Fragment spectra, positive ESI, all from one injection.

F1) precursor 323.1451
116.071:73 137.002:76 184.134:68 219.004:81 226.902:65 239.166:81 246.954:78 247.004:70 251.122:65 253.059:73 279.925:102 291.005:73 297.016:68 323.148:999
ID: Ion formula probably C15H24NaO6+. This ion alone may not settle the call. RT = 335 s

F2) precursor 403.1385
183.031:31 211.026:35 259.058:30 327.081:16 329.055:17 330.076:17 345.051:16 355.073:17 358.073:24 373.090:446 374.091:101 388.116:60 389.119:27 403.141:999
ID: Likely Nobiletin, COc1ccc(-c2cc(=O)c3c(OC)c(OC)c(OC)c(OC)c3o2)cc1OC or a close isomer (C21H22O8, [M+H]+). Likely class: Flavonoids. RT = 315 s.
Possible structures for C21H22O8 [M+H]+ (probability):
  35% Nobiletin, COc1ccc(-c2cc(=O)c3c(OC)c(OC)c(OC)c(OC)c3o2)cc1OC
  10% COc1ccc(OC)c(-c2cc(=O)c3c(OC)c(OC)c(OC)c(OC)c3o2)c1
  3% 2-(2,4-dimethoxyphenyl)-5,6,7,8-tetramethoxychromen-4-one, COc1ccc(-c2cc(=O)c3c(OC)c(OC)c(OC)c(OC)c3o2)c(OC)c1
  52% other

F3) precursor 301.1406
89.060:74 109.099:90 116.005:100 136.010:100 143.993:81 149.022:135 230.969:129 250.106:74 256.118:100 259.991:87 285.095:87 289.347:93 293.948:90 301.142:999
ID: Ion formula probably C16H22NaO4+. RT = 475 s

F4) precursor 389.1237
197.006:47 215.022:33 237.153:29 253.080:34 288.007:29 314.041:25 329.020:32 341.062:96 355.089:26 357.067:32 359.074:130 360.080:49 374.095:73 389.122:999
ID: Ion formula probably C20H21O8+. RT = 363 s

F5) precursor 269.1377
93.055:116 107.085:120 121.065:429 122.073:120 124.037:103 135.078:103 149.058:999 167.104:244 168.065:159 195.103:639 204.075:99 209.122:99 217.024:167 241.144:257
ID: Losses from the precursor: CO to 241.144, C6H10O5 to 107.085. Ion formula probably C14H21O5+. This scan alone may not settle the call. RT = 355 s

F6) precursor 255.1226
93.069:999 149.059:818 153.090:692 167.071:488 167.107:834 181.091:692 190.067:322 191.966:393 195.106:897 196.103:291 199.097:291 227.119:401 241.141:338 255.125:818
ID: Losses from the precursor: C6H10O5 to 93.069. Formula: undetermined. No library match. RT = 359 s

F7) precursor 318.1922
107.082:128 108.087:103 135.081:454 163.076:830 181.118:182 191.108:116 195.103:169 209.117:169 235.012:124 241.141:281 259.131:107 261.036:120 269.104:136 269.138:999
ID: Likely formula C15H24O6 ([M+NH4]+, ion C15H28NO6+). This scan alone may not settle the call. RT = 348 s

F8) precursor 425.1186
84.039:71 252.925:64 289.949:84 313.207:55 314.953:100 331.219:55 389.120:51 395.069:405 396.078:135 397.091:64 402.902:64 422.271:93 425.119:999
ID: Ion formula probably C21H22NaO8+. RT = 316 s

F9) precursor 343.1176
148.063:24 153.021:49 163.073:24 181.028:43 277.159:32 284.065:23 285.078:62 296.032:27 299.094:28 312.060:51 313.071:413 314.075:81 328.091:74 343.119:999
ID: Likely formula C19H18O6 ([M+H]+, ion C19H19O6+). RT = 294 s

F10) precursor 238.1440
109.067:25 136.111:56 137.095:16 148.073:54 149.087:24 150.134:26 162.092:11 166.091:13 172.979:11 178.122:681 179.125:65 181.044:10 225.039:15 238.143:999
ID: Losses from the precursor: C2H4O2 to 178.122. Likely formula C13H19NO3 ([M+H]+, ion C13H20NO3+). This scan alone may not settle the call. RT = 288 s

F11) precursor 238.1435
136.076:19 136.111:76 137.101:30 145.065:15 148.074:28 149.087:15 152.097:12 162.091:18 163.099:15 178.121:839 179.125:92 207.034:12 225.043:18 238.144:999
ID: Losses from the precursor: C2H4O2 to 178.121. Likely formula C13H19NO3 ([M+H]+, ion C13H20NO3+). RT = 287 s

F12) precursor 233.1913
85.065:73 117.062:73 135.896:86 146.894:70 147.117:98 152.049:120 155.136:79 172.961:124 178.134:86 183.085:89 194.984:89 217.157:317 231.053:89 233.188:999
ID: Formula: undetermined. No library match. RT = 390 s

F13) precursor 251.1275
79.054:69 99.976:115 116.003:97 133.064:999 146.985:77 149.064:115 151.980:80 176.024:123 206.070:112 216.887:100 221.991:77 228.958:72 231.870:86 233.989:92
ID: Likely formula C14H18O4 ([M+H]+, ion C14H19O4+). RT = 438 s

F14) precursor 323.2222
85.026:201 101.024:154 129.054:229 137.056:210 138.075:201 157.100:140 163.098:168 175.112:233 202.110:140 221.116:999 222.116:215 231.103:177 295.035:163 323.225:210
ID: Ion formula probably C19H31O4+. RT = 466 s

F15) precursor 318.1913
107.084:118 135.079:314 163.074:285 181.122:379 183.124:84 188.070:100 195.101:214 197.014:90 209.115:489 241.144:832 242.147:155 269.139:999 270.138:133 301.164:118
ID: Losses from the precursor: NH3 to 301.164. Likely formula C15H24O6 ([M+NH4]+, ion C15H28NO6+). This scan alone may not settle the call. RT = 345 s

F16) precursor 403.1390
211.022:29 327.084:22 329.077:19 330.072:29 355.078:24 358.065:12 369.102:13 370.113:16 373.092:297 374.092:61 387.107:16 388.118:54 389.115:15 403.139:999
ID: Tentatively Nobiletin, COc1ccc(-c2cc(=O)c3c(OC)c(OC)c(OC)c(OC)c3o2)cc1OC or a related isomer (C21H22O8, [M+H]+). Likely class: Flavonoids. RT = 317 s.
Possible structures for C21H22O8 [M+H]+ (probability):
  26% Nobiletin, COc1ccc(-c2cc(=O)c3c(OC)c(OC)c(OC)c(OC)c3o2)cc1OC
  12% COc1ccc(OC)c(-c2cc(=O)c3c(OC)c(OC)c(OC)c(OC)c3o2)c1
  62% other

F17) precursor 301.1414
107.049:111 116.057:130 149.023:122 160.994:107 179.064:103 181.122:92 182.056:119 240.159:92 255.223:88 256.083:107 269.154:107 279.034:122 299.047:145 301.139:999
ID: Ion formula probably C16H22NaO4+. RT = 475 s

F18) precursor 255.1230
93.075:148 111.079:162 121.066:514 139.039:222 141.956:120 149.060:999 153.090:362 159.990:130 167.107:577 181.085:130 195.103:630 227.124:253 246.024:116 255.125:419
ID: Losses from the precursor: C2H4O2 to 195.103. Likely formula C13H18O5 ([M+H]+, ion C13H19O5+). RT = 360 s

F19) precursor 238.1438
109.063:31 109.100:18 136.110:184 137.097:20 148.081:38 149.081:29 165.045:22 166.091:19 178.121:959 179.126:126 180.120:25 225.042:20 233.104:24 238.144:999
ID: Losses from the precursor: C2H4O2 to 178.121. Likely formula C13H19NO3 ([M+H]+, ion C13H20NO3+). This scan alone may not settle the call. RT = 286 s

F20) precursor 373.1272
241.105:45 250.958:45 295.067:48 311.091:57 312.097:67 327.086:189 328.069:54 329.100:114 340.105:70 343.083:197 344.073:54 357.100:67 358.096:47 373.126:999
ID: Losses from the precursor: C2H6O to 327.086. Tentatively Sinensetin, COc1ccc(-c2cc(=O)c3c(OC)c(OC)c(OC)cc3o2)cc1OC or a related isomer (C20H20O7, [M+H]+). RT = 293 s

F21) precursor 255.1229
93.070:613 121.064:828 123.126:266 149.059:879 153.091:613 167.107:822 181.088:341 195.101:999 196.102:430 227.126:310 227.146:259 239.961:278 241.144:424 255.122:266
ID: Losses from the precursor: C2H4O2 to 195.101, C6H10O5 to 93.070. Ion formula probably C13H19O5+. Some main peaks are unassigned, so the spectrum may be mixed. RT = 360 s

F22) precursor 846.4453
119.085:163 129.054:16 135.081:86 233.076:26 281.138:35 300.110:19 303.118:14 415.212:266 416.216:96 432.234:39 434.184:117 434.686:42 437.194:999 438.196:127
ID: Tentatively Dimethyldibenzylidene sorbitol, Cc1ccc(C2OC3COC(c4ccc(C)c(C)c4)OC3C(C(O)CO)O2)cc1C or a related isomer (C24H30O6, [2M+NH4]+). This ion alone may not settle the call. RT = 369 s

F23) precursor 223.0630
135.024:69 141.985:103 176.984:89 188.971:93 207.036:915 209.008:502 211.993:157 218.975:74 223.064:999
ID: Reads as siloxane background ion. This scan alone may not settle the call. RT = 291 s

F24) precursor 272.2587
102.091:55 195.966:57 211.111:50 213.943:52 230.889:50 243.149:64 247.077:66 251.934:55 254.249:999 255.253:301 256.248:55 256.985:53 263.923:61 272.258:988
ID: Losses from the precursor: H2O to 254.249. Likely formula C16H33NO2 ([M+H]+, ion C16H34NO2+). RT = 332 s

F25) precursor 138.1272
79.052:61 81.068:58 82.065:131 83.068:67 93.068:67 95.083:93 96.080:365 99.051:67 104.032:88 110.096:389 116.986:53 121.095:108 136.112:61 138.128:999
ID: Losses from the precursor: C2H4 to 110.096, C3H6 to 96.080, C2H7N to 93.068, C4H8 to 82.065. Likely formula C9H15N ([M+H]+, ion C9H16N+). This scan alone may not settle the call. RT = 311 s

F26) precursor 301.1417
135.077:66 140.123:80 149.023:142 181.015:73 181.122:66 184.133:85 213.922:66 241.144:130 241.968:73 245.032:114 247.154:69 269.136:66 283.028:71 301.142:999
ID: Ion formula probably C16H22NaO4+. This scan alone may not settle the call. RT = 476 s

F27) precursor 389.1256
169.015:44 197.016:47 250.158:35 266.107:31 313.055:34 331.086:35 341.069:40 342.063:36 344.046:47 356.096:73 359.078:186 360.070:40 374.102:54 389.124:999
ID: Composition C20H21O8+; not identified further. This scan alone may not settle the call. RT = 363 s

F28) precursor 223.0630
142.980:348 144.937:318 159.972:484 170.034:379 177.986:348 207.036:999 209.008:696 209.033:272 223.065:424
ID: Reads as siloxane background ion. This scan alone may not settle the call. RT = 397 s

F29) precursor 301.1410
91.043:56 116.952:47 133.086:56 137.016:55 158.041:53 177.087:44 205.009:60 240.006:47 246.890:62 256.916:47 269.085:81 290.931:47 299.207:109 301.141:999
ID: Ion formula probably C16H22NaO4+. This scan alone may not settle the call. RT = 472 s

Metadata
Instrument: maXis 4G
This injection: run type: blank
Title: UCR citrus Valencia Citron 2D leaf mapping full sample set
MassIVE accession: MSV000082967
